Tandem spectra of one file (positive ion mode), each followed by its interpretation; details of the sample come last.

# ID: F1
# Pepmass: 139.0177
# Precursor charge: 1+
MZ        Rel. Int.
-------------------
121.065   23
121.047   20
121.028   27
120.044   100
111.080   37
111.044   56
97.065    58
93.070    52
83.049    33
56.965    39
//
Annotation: No confident match or formula. Observed at 3.4 min.

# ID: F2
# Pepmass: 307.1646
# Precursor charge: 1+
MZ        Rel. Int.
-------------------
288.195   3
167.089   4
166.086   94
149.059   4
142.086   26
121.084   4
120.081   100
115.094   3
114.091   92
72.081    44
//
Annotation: Tentatively Acetyl-valyl-phenylalanine, CC(=O)NC(C(=O)NC(Cc1ccccc1)C(=O)O)C(C)C or a related isomer (C16H22N2O4, [M+H]+). Class: Carboxylic acids and derivatives. Estimated probability 0.54. Observed at 3.8 min.
Chance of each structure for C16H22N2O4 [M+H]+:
Acetyl-valyl-phenylalanine, CC(=O)NC(C(=O)NC(Cc1ccccc1)C(=O)O)C(C)C, p=0.54
not listed, p=0.46

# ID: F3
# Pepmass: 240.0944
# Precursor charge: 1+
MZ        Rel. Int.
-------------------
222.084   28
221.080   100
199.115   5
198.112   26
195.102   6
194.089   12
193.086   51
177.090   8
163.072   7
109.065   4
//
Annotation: Likely formula C12H14O5 ([M+H]+, ion C12H15O5+). What was isolated is the M+1 isotope of that ion. Estimated probability 0.92. Observed at 3.8 min.

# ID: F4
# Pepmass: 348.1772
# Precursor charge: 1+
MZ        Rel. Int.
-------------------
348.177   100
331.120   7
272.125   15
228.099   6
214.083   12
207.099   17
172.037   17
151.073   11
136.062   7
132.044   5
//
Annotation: Ion formula probably C17H27NNaO5+. Another ion of the same compound would help confirm this. Estimated probability 0.58. Observed at 3.6 min.

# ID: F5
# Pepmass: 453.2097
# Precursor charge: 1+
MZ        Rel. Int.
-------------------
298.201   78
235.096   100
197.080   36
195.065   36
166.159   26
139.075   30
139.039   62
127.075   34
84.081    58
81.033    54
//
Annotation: Fragments with one fitting formula: 166.159 C11H20N+, 139.039 C7H7O3+, 127.075 C7H11O2+, 84.081 C5H10N+, 81.033 C5H5O+. Commonly read as 84.081 (lysine or pipecolate immonium), though other structures fit. Observed at 3.4 min.

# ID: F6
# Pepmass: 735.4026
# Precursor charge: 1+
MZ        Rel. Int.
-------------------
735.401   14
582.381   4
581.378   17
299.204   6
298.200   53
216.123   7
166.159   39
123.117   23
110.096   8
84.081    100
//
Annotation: Fragments with one fitting formula: 166.159 C11H20N+, 123.117 C9H15+, 110.096 C7H12N+, 84.081 C5H10N+. Commonly read as 84.081 (lysine or pipecolate immonium), though other structures fit. Observed at 3.5 min.

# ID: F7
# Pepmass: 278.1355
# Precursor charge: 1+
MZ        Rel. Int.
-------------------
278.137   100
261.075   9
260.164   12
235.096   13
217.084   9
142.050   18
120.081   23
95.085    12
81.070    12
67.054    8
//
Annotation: Ion formula probably C13H21NNaO4+. Another ion of the same compound would help confirm this. Estimated probability 0.88. Observed at 3.6 min.

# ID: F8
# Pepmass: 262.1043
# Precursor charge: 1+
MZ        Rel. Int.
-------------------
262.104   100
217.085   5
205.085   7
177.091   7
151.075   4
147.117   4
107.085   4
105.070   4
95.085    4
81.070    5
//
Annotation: Likely formula C12H17NO4 ([M+Na]+, ion C12H17NNaO4+). Estimated probability 0.78. Observed at 3.9 min.
Chance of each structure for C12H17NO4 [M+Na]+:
Methyldopate, CCOC(=O)C(C)(N)Cc1ccc(O)c(O)c1, p=0.26
not listed, p=0.74

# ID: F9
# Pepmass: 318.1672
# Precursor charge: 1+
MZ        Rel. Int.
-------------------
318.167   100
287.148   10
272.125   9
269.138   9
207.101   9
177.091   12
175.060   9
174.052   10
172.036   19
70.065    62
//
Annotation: Peaks explained: 272.125 C14H19NNaO3+, 207.101 C12H15O3+, 177.091 C11H13O2+, 174.052 C8H9NNaO2+, 172.036 C8H7NNaO2+, 70.065 C4H8N+. Ion formula probably C16H25NNaO4+. Estimated probability 0.59. Observed at 3.9 min.

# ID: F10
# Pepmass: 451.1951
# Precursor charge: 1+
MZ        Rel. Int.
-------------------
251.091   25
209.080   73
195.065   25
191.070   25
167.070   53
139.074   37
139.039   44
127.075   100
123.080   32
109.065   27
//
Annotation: Likely formula C23H30O9 ([M+H]+, ion C23H31O9+). Estimated probability 0.82. Observed at 3.9 min.

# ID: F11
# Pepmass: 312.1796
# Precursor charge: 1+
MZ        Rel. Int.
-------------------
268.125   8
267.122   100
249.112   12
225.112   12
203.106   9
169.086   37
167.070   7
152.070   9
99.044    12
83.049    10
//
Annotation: Likely formula C16H22O5 ([M+NH4]+, ion C16H26NO5+). Estimated probability 0.84. Observed at 3.8 min.

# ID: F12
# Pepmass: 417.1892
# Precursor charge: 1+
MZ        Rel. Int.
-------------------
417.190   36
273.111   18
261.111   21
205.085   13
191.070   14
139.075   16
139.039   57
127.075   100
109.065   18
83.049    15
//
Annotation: Tentatively COc1cc(=O)oc(C=CC=CC=CC2(C)OC3(C)C(C)OC(C)(C2=O)C3O)c1C or a related isomer (C23H28O7, [M+H]+). Estimated probability 0.50. Observed at 4.0 min.
Chance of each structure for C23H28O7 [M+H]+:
COc1cc(=O)oc(C=CC=CC=CC2(C)OC3(C)C(C)OC(C)(C2=O)C3O)c1C, p=0.30
not listed, p=0.70

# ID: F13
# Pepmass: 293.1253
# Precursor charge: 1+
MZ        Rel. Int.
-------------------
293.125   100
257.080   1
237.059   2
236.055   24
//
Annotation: Tentatively Quinolactacin A, CCC(C)C1N=C(O)c2c1n(C)c1ccccc1c2=O (C16H18N2O2, [M+Na]+). Estimated probability 0.59. Observed at 3.5 min.
Chance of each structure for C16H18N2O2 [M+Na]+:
Quinolactacin A, CCC(C)C1N=C(O)c2c1n(C)c1ccccc1c2=O, p=0.59
Quinolactacin E, CC(C)CC1NC(=O)c2c1n(C)c1ccccc1c2=O, p=0.09
not listed, p=0.32

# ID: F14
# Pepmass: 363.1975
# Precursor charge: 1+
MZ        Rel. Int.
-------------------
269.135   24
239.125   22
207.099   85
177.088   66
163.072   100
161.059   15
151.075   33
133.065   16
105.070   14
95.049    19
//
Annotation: Peaks explained: 177.088 C7H9N6+, 163.072 C6H7N6+, 151.075 C9H11O2+. Likely formula C13H26N6O6 ([M+H]+, ion C13H27N6O6+). Estimated probability 0.89. Observed at 3.4 min.
Chance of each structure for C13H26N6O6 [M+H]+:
COCN(CO)c1nc(N(CO)COC)nc(N(COC)COC)n1, p=0.46
COCN(COC)c1nc(N(CO)CO)nc(N(COC)COC)n1, p=0.23
not listed, p=0.31

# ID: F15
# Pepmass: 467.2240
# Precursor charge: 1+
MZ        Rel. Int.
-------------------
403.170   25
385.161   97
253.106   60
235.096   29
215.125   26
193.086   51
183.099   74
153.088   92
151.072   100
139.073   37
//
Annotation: Ion formula probably C22H36NaO9+. This scan alone may not settle the call. Estimated probability 0.80. Observed at 4.0 min.

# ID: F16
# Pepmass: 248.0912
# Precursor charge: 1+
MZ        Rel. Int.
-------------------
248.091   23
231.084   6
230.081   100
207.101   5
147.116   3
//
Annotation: Ion formula probably C13H14NO4+. Estimated probability 0.74. Observed at 3.7 min.

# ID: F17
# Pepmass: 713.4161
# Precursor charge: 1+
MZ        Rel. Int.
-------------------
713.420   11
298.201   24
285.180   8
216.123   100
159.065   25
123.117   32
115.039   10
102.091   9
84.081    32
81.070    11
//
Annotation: Ion formula probably C36H61N2O12+. Estimated probability 0.67. Observed at 3.5 min.

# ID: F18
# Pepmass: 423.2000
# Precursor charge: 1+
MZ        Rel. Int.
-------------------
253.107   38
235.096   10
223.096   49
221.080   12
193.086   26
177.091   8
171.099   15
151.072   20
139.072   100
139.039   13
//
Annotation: Ion formula probably C22H31O8+. Estimated probability 0.80. Observed at 3.7 min.

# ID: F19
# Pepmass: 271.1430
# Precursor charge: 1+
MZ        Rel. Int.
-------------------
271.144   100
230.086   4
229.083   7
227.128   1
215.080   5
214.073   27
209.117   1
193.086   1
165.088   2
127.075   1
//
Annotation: Ion formula probably C16H19N2O2+. Estimated probability 0.79. Observed at 3.5 min.
Chance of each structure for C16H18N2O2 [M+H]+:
Quinolactacin A, CCC(C)C1N=C(O)c2c1n(C)c1ccccc1c2=O, p=0.42
Quinocitrinine B, CCC(C)C1NC(=O)c2cc3ccc(=O)cc-3n(C)c21, p=0.23
Quinolactacin E, CC(C)CC1NC(=O)c2c1n(C)c1ccccc1c2=O, p=0.03
not listed, p=0.32

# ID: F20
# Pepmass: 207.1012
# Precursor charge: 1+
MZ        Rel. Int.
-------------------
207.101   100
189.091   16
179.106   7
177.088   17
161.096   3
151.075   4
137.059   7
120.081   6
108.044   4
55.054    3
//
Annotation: Neutral losses: H2O to 189.091, CO to 179.106, CH2O2 to 161.096. Fragments with one fitting formula: 55.054 C4H7+. Observed at 3.8 min.

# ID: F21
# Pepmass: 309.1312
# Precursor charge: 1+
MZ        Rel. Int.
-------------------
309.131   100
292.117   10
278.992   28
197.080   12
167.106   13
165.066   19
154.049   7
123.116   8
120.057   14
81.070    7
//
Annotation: Fragments with one fitting formula: 123.116 C9H15+, 81.070 C6H9+. Observed at 3.5 min.

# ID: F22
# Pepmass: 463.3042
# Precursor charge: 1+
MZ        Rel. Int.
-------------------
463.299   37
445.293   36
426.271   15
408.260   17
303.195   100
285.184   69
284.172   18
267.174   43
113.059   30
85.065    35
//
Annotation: Likely formula C27H42O6 ([M+H]+, ion C27H43O6+). Estimated probability 0.78. Observed at 3.8 min.

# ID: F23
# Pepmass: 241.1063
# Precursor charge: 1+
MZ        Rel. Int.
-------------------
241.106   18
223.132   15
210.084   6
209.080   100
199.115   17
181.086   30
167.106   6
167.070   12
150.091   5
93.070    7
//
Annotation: Assigned ions: 209.080 C11H13O4+, 181.086 C10H13O3+. Likely formula C12H16O5 ([M+H]+, ion C12H17O5+). Estimated probability 0.70. Observed at 4.0 min.

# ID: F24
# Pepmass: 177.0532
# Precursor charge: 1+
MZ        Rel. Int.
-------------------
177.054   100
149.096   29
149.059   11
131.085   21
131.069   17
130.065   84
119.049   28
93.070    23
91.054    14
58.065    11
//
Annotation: Neutral losses: CO to 149.059, C3H2O3 to 91.054. Fragments with one fitting formula: 93.070 C7H9+, 91.054 C7H7+, 58.065 C3H8N+. Commonly read as 91.054 (benzyl or tropylium), though other structures fit. Observed at 3.5 min.

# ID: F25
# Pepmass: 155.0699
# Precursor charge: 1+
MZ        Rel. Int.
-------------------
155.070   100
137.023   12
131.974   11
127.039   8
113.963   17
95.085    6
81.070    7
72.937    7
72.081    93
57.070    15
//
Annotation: Fragment formulas: 127.039 C6H7O3+, 81.070 C6H9+, 57.070 C4H9+. Likely formula C8H10O3 ([M+H]+, ion C8H11O3+). Much of the strong signal is not assigned to this ion. Observed at 3.6 min.

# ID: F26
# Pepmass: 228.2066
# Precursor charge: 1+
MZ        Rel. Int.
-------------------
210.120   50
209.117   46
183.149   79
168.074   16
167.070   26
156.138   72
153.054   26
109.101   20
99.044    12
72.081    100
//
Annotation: Ion formula C12H26N3O+; adduct and structure open. This scan alone may not settle the call. Estimated probability 0.94. Observed at 3.5 min.

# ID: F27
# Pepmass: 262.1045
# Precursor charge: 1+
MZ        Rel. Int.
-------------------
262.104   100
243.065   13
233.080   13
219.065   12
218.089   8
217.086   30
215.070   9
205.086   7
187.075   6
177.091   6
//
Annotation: Ion formula probably C12H17NNaO4+. This scan alone may not settle the call. Observed at 3.6 min.

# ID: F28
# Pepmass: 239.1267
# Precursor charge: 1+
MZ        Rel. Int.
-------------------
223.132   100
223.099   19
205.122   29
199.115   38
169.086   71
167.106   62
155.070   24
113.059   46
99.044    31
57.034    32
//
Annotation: Ion formula probably C13H19O4+. Estimated probability 0.62. Observed at 3.6 min.

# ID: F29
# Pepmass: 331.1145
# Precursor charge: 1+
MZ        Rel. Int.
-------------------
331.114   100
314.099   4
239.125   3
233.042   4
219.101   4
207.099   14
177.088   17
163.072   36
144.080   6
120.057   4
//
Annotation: Peaks explained: 177.088 C9H14NaO2+, 163.072 C8H12NaO2+. Likely formula C16H20O6 ([M+Na]+, ion C16H20NaO6+). Estimated probability 0.82. Observed at 3.4 min.
Chance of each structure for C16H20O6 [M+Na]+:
11-Hydroxycurvularin, CC1CCCC(O)CC(=O)c2c(O)cc(O)cc2CC(=O)O1, p=0.18
Curvulone C, CC1CCCC(CC(=O)c2c(O)cc(O)cc2CC(=O)O)O1, p=0.03
not listed, p=0.79

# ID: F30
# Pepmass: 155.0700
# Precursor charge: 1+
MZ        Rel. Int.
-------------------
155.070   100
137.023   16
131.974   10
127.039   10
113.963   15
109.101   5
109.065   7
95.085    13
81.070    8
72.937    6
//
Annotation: Ion formula probably C8H11O3+. Observed at 3.9 min.

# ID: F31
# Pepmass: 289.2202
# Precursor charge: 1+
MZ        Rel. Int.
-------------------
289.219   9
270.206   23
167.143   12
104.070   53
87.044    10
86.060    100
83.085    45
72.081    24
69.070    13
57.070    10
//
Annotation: Fragments with one fitting formula: 87.044 C4H7O2+, 86.060 C4H8NO+, 83.085 C6H11+, 72.081 C4H10N+, 69.070 C5H9+. Observed at 3.9 min.

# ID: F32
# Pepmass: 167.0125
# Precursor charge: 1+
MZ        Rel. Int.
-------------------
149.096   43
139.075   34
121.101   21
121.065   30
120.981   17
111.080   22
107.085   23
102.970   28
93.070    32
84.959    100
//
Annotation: Likely inorganic or metal-containing ion. This scan alone may not settle the call. Estimated probability 0.78. Observed at 3.7 min.

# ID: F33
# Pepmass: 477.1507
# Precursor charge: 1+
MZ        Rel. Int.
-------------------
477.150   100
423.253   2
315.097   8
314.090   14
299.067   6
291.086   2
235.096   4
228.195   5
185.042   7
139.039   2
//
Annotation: Main product ions: 299.067 C18H12NaO3+, 185.042 C6H10NaO5+. Likely formula C25H26O8 ([M+Na]+, ion C25H26NaO8+). Estimated probability 0.98. Observed at 4.1 min.
Chance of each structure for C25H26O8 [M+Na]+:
Methyl-terfestatin A, COc1c(OC2OC(CO)C(O)C(O)C2O)c(-c2ccccc2)cc(O)c1-c1ccccc1, p=0.26
COc1cc(-c2ccccc2)c(OC2OC(CO)C(O)C(O)C2O)c(O)c1-c1ccccc1, p=0.10
COc1cc(-c2ccccc2)c(O)c(OC2OC(CO)C(O)C(O)C2O)c1-c1ccccc1, p=0.04
COc1c(-c2ccccc2)cc(OC2OC(CO)C(O)C(O)C2O)c(-c2ccccc2)c1O (in silico), p=0.04
not listed, p=0.56

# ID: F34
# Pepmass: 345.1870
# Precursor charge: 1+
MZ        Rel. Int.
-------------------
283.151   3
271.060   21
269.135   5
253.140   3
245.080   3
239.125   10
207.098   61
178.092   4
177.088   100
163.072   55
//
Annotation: Ion formula probably C15H30NaO7+. Another ion of the same compound would help confirm this. Estimated probability 0.52. Observed at 3.8 min.

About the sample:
Study organism: Alternaria
MS platform: Q Exactive
Material: fungal culture extract
Method: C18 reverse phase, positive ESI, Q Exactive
Extract: ethyl acetate
Time: 3 weeks
Title: Chemical and Genetic Fungal Diversity
